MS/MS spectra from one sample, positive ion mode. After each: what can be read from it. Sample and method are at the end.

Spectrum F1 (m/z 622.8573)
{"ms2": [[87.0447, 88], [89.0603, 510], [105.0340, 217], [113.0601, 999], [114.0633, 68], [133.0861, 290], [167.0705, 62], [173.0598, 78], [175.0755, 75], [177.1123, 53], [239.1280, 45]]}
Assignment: Low-mass fragments fit 113.0601 C6H9O2+, 89.0603 C4H9O2+, 87.0447 C4H7O2+. Commonly read as 89.0603 (polyethylene glycol unit), though other structures fit. Formula: undetermined. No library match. Observed at 912 s.

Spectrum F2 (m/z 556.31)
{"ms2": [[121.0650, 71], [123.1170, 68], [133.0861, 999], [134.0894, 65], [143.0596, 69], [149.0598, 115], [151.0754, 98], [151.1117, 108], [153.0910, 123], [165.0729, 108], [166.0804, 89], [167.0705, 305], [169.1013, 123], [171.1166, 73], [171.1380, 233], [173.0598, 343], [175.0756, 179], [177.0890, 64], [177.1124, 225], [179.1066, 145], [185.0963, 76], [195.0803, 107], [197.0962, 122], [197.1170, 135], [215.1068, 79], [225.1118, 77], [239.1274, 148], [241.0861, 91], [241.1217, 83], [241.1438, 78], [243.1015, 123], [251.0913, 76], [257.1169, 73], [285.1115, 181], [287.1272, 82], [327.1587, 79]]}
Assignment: Low-mass fragments fit 123.1170 C9H15+, 121.0650 C8H9O+. Formula: undetermined. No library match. Observed at 910 s.

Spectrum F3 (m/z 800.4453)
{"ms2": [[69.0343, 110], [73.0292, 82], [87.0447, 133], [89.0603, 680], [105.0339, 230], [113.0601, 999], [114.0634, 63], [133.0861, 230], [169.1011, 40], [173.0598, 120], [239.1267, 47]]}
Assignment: Low-mass fragments fit 113.0601 C6H9O2+, 89.0603 C4H9O2+, 87.0447 C4H7O2+, 73.0292 C3H5O2+, 69.0343 C4H5O+. Commonly read as 89.0603 (polyethylene glycol unit), though other structures fit. Formula: undetermined. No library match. Observed at 912 s.

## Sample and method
Species: Theonella swinhoei
Acquired on: Q Exactive
Preparation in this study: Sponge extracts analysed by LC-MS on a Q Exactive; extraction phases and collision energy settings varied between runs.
Data set: Theonella swinhoei (white chemotype)
